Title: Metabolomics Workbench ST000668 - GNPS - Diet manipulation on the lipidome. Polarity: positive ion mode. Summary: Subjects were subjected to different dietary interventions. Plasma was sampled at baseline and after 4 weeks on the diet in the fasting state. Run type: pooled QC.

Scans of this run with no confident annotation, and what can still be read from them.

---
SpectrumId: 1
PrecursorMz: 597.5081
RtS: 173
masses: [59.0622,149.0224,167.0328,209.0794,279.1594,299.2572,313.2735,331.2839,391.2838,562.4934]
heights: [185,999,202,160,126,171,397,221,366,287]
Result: Best ion formula, uncertain: C36H69O6+. Another ion of the same compound would help confirm this.
Peaks:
- 149.0224 = C8H5O3+
- 167.0328 = C8H7O4+
- 209.0794 = C11H13O4+
- 279.1594 = C16H23O4+
- 299.2572 = C18H35O3+
- 313.2735 = C19H37O3+
- 331.2839 = C19H39O4+
- 562.4934 = C36H66O4+•

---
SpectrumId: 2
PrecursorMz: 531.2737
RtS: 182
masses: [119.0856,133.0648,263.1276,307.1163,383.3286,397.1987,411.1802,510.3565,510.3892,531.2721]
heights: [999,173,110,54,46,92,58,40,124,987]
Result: Best ion formula, uncertain: C33H39O6+. Another ion of the same compound would help confirm this.
Peaks:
- 119.0856 = C9H11+
- 133.0648 = C9H9O+
- 263.1276 = C15H19O4+
- 307.1163 = C16H19O6+
- 397.1987 = C24H29O5+
- 411.1802 = C24H27O6+
- 531.2721 = C33H39O6+ (precursor)

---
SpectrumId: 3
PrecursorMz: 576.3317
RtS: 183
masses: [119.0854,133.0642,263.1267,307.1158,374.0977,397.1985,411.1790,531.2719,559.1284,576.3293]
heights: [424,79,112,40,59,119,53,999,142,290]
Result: Small ions: 119.0854 C9H11+. Tentative formulas, best first: C35H46NO6+ 0.26.

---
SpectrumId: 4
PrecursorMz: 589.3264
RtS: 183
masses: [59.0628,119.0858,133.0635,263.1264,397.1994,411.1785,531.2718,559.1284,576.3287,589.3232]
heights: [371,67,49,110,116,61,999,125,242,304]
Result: Best ion formula, uncertain: C35H45N2O6+. Another ion of the same compound would help confirm this.
Peaks:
- 119.0858 = C9H11+
- 133.0635 = C9H9O+
- 263.1264 = C15H19O4+
- 397.1994 = C24H29O5+
- 411.1785 = C24H27O6+
- 531.2718 = C33H39O6+ (loss of C2H6N2)
- 589.3232 = C35H45N2O6+ (precursor)

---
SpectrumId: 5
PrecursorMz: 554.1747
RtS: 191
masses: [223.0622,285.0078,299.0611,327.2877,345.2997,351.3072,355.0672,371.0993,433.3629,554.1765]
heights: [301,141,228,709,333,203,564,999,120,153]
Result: [M+Na]+ of C26H30FN3O6S; a weak lead is Aseripide, CC(C(=O)O)c1cccc(NC(=O)NCC(=O)N2C(C(=O)OC(C)(C)C)CSC2c2ccccc2F)c1 or something close to it. A better scan would help confirm this.
Ranked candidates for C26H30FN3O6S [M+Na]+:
- Aseripide, CC(C(=O)O)c1cccc(NC(=O)NCC(=O)N2C(C(=O)OC(C)(C)C)CSC2c2ccccc2F)c1 (61%)
- none of these (39%)
Peaks:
- 223.0622 = C8H15O5S+
- 554.1765 = C26H30FN3NaO6S+ (precursor)

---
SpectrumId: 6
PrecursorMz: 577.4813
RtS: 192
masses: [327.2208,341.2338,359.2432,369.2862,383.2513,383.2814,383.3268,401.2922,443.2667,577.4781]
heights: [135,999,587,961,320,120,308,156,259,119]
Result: Best ion formula, uncertain: C36H65O5+. A better scan would help confirm this. Some main peaks are unassigned, so the spectrum may be mixed.

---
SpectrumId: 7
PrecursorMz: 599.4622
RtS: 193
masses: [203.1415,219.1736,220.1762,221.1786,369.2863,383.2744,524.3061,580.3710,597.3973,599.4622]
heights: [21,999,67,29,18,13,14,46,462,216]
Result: Best ion formula, uncertain: C36H64NaO5+. Another ion of the same compound would help confirm this.
Peaks:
- 219.1736 = C15H23O+
- 599.4622 = C36H64NaO5+ (precursor)

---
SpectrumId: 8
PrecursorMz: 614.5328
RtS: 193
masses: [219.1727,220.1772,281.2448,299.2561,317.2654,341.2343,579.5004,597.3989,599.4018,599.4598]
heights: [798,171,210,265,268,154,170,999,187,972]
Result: Best ion formula, uncertain: C36H72NO6+. Some main peaks are unassigned, so the spectrum may be mixed.

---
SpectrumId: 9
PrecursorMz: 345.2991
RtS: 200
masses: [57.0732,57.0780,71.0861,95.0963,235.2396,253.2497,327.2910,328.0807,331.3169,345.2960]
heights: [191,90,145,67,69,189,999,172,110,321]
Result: Ion formula C20H41O4+; adduct and structure open. A better scan would help confirm this.

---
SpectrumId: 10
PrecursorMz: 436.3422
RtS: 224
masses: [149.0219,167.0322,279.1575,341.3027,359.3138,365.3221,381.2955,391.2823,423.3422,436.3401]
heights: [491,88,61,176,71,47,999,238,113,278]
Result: Ion formula C26H46NO4+; adduct and structure open. A better scan would help confirm this.

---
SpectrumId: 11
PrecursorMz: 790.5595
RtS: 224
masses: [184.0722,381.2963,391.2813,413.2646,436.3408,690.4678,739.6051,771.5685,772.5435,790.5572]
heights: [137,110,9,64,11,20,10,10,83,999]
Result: Best ion formula, uncertain: C42H81NO10P+.
Peaks:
- 184.0722 = C5H15NO4P+
- 391.2813 = C24H39O4+
- 413.2646 = C19H42O7P+
- 436.3408 = C26H46NO4+
- 690.4678 = C36H69NO9P+
- 772.5435 = C42H79NO9P+ (loss of H2O)
- 790.5572 = C42H81NO10P+ (precursor)

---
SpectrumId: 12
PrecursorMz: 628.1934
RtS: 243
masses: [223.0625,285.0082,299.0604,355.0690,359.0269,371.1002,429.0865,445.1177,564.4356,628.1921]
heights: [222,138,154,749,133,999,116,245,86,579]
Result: Likely siloxane background ion.

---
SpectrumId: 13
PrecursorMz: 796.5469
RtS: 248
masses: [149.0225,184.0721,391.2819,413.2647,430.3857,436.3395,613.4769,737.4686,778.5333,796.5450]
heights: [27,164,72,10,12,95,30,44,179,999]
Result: Likely formula C44H78NO9P ([M+H]+, ion C44H79NO9P+).
Peaks:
- 149.0225 = C8H5O3+
- 184.0721 = C5H15NO4P+
- 391.2819 = C24H39O4+
- 413.2647 = C19H42O7P+
- 430.3857 = C25H52NO4+
- 436.3395 = C26H46NO4+
- 613.4769 = C32H70O8P+
- 778.5333 = C44H77NO8P+ (loss of H2O)
- 796.5450 = C44H79NO9P+ (precursor)

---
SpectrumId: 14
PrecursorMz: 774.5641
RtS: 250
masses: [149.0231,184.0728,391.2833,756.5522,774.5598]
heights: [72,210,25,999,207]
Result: A weak lead: PC 34:2;O, C42H80NO9P, [M+H]+. A better scan would help confirm this.
Peaks:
- 149.0231 = C8H5O3+
- 184.0728 = C5H15NO4P+
- 756.5522 = C42H79NO8P+ (loss of H2O)
- 774.5598 = C42H81NO9P+ (precursor)

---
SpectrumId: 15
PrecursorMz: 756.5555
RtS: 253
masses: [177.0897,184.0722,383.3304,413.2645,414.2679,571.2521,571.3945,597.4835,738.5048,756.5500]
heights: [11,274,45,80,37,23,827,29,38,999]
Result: Best ion formula, uncertain: C42H79NO8P+.

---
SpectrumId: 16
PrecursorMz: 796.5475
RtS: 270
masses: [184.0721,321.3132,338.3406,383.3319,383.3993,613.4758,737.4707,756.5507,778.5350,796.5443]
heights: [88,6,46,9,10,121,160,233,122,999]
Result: Best ion formula, uncertain: C44H79NO9P+. A better scan would help confirm this.
Peaks:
- 184.0721 = C5H15NO4P+
- 338.3406 = C22H44NO+
- 737.4707 = C41H70O9P+ (loss of C3H9N)
- 778.5350 = C44H77NO8P+ (loss of H2O)
- 796.5443 = C44H79NO9P+ (precursor)

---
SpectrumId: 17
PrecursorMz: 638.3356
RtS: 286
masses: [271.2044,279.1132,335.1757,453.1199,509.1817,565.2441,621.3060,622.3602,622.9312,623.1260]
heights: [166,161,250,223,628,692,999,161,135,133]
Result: Best ion formula, uncertain: C33H54NO7P2+.
Ranked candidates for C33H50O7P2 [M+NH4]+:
- CC(C)(C)c1ccc(OP2OCC3(CO2)COP(=O)(Oc2ccc(C(C)(C)C)cc2C(C)(C)C)OC3)c(C(C)(C)C)c1 (39%)
- none of these (61%)
Peaks:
- 271.2044 = C19H27O+
- 279.1132 = C15H20O3P+
- 335.1757 = C19H28O3P+
- 453.1199 = C21H27O7P2+
- 509.1817 = C25H35O7P2+
- 565.2441 = C29H43O7P2+ (loss of C4H11N)
- 621.3060 = C33H51O7P2+ (loss of NH3)

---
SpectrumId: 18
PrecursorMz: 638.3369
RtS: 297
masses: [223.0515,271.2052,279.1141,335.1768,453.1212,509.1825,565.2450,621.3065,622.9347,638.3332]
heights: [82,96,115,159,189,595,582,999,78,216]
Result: Best ion formula, uncertain: C33H54NO7P2+.
Ranked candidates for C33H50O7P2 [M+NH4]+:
- CC(C)(C)c1ccc(OP2OCC3(CO2)COP(=O)(Oc2ccc(C(C)(C)C)cc2C(C)(C)C)OC3)c(C(C)(C)C)c1 (39%)
- none of these (61%)
Peaks:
- 223.0515 = C11H12O3P+
- 271.2052 = C19H27O+
- 279.1141 = C15H20O3P+
- 453.1212 = C21H27O7P2+
- 509.1825 = C25H35O7P2+
- 565.2450 = C29H43O7P2+ (loss of C4H11N)
- 621.3065 = C33H51O7P2+ (loss of NH3)
- 638.3332 = C33H54NO7P2+ (precursor)

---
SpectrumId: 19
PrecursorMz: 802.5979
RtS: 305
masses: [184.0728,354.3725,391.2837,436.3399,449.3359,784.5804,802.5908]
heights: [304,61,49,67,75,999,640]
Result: A weak lead: PC 36:2;O, C44H84NO9P, [M+H]+.
Peaks:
- 184.0728 = C5H15NO4P+
- 354.3725 = C23H48NO+
- 391.2837 = C24H39O4+
- 436.3399 = C26H46NO4+
- 449.3359 = C24H50O5P+
- 784.5804 = C44H83NO8P+ (loss of H2O)
- 802.5908 = C44H85NO9P+ (precursor)

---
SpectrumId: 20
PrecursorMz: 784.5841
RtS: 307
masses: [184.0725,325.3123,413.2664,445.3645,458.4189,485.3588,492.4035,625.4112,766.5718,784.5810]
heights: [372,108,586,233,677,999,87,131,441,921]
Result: Likely formula C44H82NO8P ([M+H]+, ion C44H83NO8P+).
Peaks:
- 184.0725 = C5H15NO4P+
- 445.3645 = C29H49O3+
- 458.4189 = C27H56NO4+
- 485.3588 = C24H54O7P+
- 492.4035 = C30H54NO4+
- 625.4112 = C34H60NO7P+•
- 766.5718 = C44H81NO7P+ (loss of H2O)
- 784.5810 = C44H83NO8P+ (precursor)

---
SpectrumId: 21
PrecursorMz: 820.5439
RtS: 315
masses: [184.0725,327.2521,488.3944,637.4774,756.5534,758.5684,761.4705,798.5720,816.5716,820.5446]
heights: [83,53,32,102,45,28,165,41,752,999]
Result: Best ion formula, uncertain: C46H79NO9P+.

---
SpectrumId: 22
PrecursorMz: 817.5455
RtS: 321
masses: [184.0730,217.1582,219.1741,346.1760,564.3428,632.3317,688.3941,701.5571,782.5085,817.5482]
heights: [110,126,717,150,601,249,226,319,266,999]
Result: Likely formula C48H69N3O7 ([M+NH4]+, ion C48H73N4O7+).
Ranked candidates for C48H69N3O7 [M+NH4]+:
- CC(C)(C)c1cc(Cn2c(=O)n(Cc3cc(C(C)(C)C)c(O)c(C(C)(C)C)c3)c(=O)n(C(O)c3cc(C(C)(C)C)c(O)c(C(C)(C)C)c3)c2=O)cc(C(C)(C)C)c1O (in silico) (12%)
- CC(C)(C)c1cc(Cn2c(=O)n(Cc3cc(C(C)(C)C)c(O)c(C(C)(C)C)c3)c(=O)n(Cc3cc(C(C)(C)C)c(O)c(C(C)(C)CO)c3)c2=O)cc(C(C)(C)C)c1O (in silico) (4%)
- none of these (84%)
Peaks:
- 217.1582 = C15H21O+
- 219.1741 = C15H23O+
- 346.1760 = C18H24N3O4+
- 564.3428 = C33H46N3O5+
- 632.3317 = C36H46N3O7+
- 688.3941 = C40H54N3O7+
- 701.5571 = C46H73N2O3+
- 782.5085 = C48H68N3O6+ (loss of H2O + NH3)
- 817.5482 = C48H73N4O7+ (precursor)

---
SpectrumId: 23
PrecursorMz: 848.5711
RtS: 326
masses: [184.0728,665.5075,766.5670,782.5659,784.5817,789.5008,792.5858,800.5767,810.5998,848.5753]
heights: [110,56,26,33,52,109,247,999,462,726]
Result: A weak lead: PC 38:4;O, C46H84NO9P, [M+Na]+. A better scan would help confirm this.
Peaks:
- 789.5008 = C43H75NaO9P+ (loss of C3H9N)
- 848.5753 = C46H84NNaO9P+ (precursor)

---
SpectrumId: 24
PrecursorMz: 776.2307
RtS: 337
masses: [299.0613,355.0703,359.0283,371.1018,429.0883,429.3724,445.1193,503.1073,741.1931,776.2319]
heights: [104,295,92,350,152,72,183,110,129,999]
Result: Likely siloxane background ion.

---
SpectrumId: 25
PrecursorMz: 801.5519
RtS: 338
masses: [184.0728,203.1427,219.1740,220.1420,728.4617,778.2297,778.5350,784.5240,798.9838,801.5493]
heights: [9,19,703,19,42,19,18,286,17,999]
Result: Tentatively Irganox 3114, CC(C)(C)c1cc(Cn2c(=O)n(Cc3cc(C(C)(C)C)c(O)c(C(C)(C)C)c3)c(=O)n(Cc3cc(C(C)(C)C)c(O)c(C(C)(C)C)c3)c2=O)cc(C(C)(C)C)c1O (C48H69N3O6, [M+NH4]+).
Ranked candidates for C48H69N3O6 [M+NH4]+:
- Irganox 3114, CC(C)(C)c1cc(Cn2c(=O)n(Cc3cc(C(C)(C)C)c(O)c(C(C)(C)C)c3)c(=O)n(Cc3cc(C(C)(C)C)c(O)c(C(C)(C)C)c3)c2=O)cc(C(C)(C)C)c1O (66%)
- none of these (34%)
Peaks:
- 219.1740 = C15H23O+
- 728.4617 = C44H62N3O6+ (loss of C4H11N)
- 784.5240 = C48H70N3O6+ (loss of NH3)
- 801.5493 = C48H73N4O6+ (precursor)

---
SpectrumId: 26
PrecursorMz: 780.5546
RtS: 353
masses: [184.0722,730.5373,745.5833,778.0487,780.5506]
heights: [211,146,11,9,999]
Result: Best ion formula, uncertain: C44H79NO8P+. A better scan would help confirm this.
Peaks:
- 184.0722 = C5H15NO4P+
- 730.5373 = C40H77NO8P+ (loss of C4H2)
- 780.5506 = C44H79NO8P+ (precursor)

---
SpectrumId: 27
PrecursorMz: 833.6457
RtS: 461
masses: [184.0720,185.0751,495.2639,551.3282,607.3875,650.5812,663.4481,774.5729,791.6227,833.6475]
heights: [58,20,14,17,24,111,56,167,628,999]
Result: Probably SM 42:3;O2, C47H91N2O6P, as [M+Na]+. A better scan would help confirm this.
Peaks:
- 663.4481 = C35H65N2NaO6P+
- 774.5729 = C44H82NNaO6P+ (loss of C3H9N)
- 791.6227 = C46H89NaO6P+ (loss of CH2N2)
- 833.6475 = C47H91N2NaO6P+ (precursor)

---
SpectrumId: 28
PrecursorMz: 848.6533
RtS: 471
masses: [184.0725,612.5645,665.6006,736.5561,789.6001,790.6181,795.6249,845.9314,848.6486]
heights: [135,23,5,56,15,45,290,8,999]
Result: A weak lead: PC O-42:6, C50H90NO7P, [M+H]+. A better scan would help confirm this.
Peaks:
- 184.0725 = C5H15NO4P+
- 736.5561 = C47H77O4P+•
- 790.6181 = C48H87O6P+•
- 795.6249 = C47H88O7P+ (loss of C3H3N)
- 848.6486 = C50H91NO7P+ (precursor)

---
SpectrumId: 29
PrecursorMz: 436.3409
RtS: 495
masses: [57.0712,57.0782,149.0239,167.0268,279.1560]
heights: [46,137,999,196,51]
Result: Ion formula C26H46NO4+; adduct and structure open. A better scan would help confirm this.

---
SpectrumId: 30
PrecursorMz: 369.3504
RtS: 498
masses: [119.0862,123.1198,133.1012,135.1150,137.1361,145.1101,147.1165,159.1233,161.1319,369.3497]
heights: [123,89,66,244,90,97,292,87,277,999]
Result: Small ions: 161.1319 C12H17+, 159.1233 C6H15N4O+, 147.1165 C11H15+, 133.1012 C10H13+.

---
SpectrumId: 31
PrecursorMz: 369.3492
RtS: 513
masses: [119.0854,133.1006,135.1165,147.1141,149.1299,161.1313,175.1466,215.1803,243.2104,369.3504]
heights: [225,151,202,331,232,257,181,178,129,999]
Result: Ion formula C27H45+; adduct and structure open. A better scan would help confirm this.

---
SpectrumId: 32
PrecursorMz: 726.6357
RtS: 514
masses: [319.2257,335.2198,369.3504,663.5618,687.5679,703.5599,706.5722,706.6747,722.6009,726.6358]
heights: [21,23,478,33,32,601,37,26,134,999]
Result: Best ion formula, uncertain: C47H84NO4+. A better scan would help confirm this.

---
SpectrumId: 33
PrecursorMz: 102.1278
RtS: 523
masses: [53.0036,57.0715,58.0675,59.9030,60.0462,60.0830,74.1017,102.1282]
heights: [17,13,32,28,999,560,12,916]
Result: Best ion formula, uncertain: C6H16N+. Some main peaks are unassigned, so the spectrum may be mixed.

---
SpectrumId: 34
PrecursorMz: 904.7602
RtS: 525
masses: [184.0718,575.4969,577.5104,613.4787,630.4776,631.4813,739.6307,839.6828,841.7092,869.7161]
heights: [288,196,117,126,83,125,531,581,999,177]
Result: Best ion formula, uncertain: C55H102NO8+. A better scan would help confirm this.
Peaks:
- 184.0718 = C9H12O4+•
- 631.4813 = C38H65NO6+•
- 841.7092 = C53H95NO6+•
- 869.7161 = C55H97O7+ (loss of H2O + NH3)
